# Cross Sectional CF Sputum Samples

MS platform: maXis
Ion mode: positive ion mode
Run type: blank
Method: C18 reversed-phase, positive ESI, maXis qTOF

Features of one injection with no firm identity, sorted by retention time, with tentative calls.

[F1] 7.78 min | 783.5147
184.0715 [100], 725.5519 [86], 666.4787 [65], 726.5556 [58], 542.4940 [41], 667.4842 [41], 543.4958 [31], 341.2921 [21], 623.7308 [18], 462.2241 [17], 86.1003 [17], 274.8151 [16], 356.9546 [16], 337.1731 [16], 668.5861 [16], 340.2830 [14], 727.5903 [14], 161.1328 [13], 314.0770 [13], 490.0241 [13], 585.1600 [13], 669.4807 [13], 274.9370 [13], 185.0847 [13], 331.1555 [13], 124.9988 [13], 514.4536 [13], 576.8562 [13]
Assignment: Low-mass fragments fit 161.1328 C12H17+. Formula: undetermined. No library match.

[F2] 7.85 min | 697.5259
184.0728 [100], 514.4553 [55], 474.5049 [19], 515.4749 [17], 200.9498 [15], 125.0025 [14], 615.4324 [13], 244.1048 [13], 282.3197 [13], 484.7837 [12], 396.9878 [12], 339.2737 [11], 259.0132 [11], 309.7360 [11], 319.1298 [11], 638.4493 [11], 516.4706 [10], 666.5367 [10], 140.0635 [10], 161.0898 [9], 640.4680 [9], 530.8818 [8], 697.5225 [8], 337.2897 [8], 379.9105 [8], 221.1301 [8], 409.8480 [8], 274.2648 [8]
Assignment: Ion C39H74N2O6P+, likely [M+H]+ of C39H73N2O6P; structure open. Estimated probability 0.74.
Peaks: 697.5225 C39H74N2O6P+ precursor | 640.4680 C36H67NO6P+ | 474.5049 C33H64N+ | 337.2897 C25H37+ | 221.1301 C10H22O3P+

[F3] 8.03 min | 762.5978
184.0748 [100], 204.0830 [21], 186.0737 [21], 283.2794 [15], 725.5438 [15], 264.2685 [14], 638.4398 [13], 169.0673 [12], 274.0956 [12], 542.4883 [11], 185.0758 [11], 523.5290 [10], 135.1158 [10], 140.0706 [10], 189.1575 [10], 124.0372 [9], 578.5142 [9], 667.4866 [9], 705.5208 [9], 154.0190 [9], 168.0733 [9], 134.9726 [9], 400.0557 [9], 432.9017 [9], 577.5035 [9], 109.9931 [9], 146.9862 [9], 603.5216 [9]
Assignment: Likely the lipid PC 34:0 (C42H84NO8P, [M+H]+). Estimated probability 0.74.
Peaks: 578.5142 C36H68NO4+ | 274.0956 C12H19O5P+• | 264.2685 C18H34N+ | 140.0706 C7H10NO2+ | 135.1158 C10H15+

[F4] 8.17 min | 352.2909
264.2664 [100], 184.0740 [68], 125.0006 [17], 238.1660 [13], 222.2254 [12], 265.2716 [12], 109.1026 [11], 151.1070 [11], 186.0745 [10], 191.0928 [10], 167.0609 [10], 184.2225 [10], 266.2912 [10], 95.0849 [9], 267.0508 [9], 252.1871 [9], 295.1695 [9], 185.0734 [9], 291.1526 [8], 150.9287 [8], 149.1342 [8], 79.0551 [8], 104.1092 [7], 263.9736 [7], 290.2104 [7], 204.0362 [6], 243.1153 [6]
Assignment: Low-mass fragments fit 151.1070 C5H15N2O3+, 95.0849 C7H11+, 79.0551 C6H7+. Formula: undetermined. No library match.

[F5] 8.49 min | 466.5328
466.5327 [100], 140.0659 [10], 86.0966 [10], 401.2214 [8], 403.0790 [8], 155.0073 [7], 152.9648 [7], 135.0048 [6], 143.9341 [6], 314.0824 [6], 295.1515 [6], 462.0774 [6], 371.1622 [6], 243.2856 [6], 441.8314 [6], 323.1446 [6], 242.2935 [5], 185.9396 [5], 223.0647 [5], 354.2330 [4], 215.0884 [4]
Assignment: Best ion formula, uncertain: C32H68N+. This scan alone may not settle the call.

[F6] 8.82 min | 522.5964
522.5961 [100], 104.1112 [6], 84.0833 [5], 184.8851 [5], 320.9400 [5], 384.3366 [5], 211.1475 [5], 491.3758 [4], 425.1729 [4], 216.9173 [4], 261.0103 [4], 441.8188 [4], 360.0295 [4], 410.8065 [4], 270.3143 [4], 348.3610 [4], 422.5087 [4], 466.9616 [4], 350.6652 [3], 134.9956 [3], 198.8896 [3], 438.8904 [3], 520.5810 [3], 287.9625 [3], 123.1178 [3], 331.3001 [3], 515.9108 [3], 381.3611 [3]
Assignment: Best ion formula, uncertain: C36H76N+.

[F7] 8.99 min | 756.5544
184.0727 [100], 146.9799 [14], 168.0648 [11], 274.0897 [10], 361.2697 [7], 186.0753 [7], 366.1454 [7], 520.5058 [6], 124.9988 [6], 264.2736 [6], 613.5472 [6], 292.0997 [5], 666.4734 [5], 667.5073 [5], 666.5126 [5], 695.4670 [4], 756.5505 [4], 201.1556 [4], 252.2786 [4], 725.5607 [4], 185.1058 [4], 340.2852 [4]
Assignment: Ion C42H79NO8P+, likely [M+H]+ of C42H78NO8P; structure open. Class: Glycerophospholipids. Estimated probability 0.98.
Peaks: 756.5505 C42H79NO8P+ precursor | 667.5073 C39H72O6P+ | 666.5126 C42H68NO5+ | 520.5058 C34H66NO2+ | 366.1454 C18H25NO5P+ | 340.2852 C20H38NO3+ | 168.0648 C8H10NO3+ | 124.9988 C2H6O4P+

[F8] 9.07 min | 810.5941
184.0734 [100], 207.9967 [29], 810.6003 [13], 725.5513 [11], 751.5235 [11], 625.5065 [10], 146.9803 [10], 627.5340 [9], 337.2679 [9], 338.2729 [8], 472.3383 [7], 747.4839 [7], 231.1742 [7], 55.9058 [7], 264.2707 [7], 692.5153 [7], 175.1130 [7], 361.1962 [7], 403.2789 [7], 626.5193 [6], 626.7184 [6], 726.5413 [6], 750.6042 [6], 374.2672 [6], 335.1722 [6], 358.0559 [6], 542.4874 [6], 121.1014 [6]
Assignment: Best ion formula, uncertain: C46H85NO8P+. This scan alone may not settle the call. Estimated probability 0.71.
Peaks: 810.6003 C46H85NO8P+ precursor | 751.5235 C43H76O8P+ | 726.5413 C41H77NO7P+ | 692.5153 C44H71NO3P+ | 627.5340 C41H71O4+ | 472.3383 C22H51NO7P+ | 374.2672 C23H36NO3+ | 231.1742 C16H23O+ | 121.1014 C9H13+

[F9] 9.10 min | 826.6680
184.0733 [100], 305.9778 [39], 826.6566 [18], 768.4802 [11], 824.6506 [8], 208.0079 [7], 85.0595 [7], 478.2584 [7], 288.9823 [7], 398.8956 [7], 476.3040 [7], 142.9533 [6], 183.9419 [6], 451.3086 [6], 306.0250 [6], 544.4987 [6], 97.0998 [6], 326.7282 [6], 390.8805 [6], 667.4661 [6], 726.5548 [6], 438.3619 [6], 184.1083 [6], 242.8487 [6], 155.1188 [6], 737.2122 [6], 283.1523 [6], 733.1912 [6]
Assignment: A weak lead: PC O-40:3, C48H92NO7P, [M+H]+. Estimated probability 0.57.
Peaks: 142.9533 C4O4P+

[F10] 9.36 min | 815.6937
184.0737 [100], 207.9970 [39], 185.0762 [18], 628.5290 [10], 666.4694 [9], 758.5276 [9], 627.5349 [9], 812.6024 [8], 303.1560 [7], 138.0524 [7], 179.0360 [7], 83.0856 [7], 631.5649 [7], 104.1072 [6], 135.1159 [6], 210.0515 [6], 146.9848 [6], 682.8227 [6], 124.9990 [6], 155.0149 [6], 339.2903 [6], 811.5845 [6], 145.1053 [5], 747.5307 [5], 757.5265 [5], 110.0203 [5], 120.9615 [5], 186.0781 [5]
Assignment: Best ion formula, uncertain: C47H96N2O6P+. This scan alone may not settle the call. Estimated probability 0.55.
Peaks: 210.0515 C6H13NO5P+ | 146.9848 C4H4O4P+ | 135.1159 C10H15+ | 104.1072 C5H14NO+ | 83.0856 C6H11+

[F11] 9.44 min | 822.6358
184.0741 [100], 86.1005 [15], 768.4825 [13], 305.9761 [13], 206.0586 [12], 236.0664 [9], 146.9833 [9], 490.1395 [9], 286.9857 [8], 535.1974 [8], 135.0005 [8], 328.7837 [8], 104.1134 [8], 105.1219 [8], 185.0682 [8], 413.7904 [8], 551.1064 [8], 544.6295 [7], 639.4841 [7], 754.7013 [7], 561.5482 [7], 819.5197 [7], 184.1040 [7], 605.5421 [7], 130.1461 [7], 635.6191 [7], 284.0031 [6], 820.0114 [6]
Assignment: Likely the lipid PC O-40:5 (C48H88NO7P, [M+H]+). Estimated probability 0.74.
Peaks: 146.9833 C4H4O4P+

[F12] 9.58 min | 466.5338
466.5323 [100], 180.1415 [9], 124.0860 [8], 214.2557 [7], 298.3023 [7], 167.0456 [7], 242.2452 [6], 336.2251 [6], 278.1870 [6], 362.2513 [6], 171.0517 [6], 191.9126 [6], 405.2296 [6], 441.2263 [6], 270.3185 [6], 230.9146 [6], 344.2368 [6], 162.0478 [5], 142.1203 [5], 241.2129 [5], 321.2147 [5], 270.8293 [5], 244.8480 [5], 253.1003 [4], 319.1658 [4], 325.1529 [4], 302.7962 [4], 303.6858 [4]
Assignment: Best ion formula, uncertain: C32H68N+.

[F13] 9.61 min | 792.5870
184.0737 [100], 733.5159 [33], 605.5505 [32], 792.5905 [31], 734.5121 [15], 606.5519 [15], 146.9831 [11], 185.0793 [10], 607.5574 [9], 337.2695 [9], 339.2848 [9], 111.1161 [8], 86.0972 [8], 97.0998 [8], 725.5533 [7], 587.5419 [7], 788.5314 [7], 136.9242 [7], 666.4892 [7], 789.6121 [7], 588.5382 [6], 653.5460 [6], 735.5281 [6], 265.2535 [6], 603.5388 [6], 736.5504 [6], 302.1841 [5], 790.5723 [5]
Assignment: Likely the lipid PC O-38:6 (C46H82NO7P, [M+H]+). Estimated probability 0.74.
Peaks: 792.5905 C46H83NO7P+ precursor | 735.5281 C43H76O7P+ | 734.5121 C42H73NO7P+ | 733.5159 C43H74O7P+ | 666.4892 C38H69NO6P+ | 605.5505 C39H73O4+ | 587.5419 C39H71O3+ | 265.2535 C18H33O+ | 146.9831 C4H4O4P+ | 111.1161 C8H15+ | 86.0972 C5H12N+

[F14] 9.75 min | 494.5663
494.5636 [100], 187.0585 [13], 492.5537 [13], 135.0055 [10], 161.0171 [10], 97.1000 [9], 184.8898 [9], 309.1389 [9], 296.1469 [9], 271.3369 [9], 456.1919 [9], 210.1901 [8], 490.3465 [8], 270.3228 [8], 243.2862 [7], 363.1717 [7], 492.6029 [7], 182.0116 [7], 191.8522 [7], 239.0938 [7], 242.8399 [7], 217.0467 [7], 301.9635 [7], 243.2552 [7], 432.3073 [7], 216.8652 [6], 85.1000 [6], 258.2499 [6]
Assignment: Best ion formula, uncertain: C34H72N+.

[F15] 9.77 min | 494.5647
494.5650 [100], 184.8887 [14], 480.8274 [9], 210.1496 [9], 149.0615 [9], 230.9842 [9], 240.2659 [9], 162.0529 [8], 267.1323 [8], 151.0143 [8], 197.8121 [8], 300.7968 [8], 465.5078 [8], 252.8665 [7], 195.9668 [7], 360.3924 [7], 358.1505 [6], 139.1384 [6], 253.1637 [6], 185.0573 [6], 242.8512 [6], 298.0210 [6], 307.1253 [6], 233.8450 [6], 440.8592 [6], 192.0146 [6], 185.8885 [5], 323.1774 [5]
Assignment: Best ion formula, uncertain: C34H72N+.

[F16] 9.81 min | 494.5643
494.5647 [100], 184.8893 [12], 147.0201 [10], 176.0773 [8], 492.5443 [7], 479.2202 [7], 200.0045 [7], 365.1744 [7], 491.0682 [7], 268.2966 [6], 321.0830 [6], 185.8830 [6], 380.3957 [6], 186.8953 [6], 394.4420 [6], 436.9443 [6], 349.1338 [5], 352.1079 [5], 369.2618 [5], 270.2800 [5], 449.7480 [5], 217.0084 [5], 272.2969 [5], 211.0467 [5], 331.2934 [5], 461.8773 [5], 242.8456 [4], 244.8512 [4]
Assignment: Best ion formula, uncertain: C34H72N+. This scan alone may not settle the call.

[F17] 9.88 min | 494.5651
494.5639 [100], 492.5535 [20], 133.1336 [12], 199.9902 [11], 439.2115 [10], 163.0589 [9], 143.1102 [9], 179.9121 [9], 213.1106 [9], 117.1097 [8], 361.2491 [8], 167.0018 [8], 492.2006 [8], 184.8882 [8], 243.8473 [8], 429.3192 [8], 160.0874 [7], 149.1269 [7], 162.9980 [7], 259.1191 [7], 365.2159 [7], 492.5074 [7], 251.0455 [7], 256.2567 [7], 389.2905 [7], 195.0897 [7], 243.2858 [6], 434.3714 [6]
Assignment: Best ion formula, uncertain: C34H72N+.

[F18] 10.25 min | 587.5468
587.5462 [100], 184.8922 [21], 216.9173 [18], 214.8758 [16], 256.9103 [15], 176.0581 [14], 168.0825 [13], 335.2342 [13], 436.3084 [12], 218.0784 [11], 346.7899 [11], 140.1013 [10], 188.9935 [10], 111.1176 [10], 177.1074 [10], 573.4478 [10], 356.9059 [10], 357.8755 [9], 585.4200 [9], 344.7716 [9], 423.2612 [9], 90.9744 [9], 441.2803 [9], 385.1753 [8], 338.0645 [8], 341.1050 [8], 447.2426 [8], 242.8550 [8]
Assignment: Best ion formula, uncertain: C36H72N2NaO2+. This ion alone may not settle the call.

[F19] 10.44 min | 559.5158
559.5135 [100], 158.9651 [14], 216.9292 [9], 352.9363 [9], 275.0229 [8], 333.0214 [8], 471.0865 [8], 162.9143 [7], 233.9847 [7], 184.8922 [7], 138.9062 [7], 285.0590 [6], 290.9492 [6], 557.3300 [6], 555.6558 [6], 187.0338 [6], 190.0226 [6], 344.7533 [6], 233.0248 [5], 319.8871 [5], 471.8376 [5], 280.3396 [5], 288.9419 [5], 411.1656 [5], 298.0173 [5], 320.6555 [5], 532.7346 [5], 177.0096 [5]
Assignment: Best ion formula, uncertain: C34H68N2NaO2+. This ion alone may not settle the call.
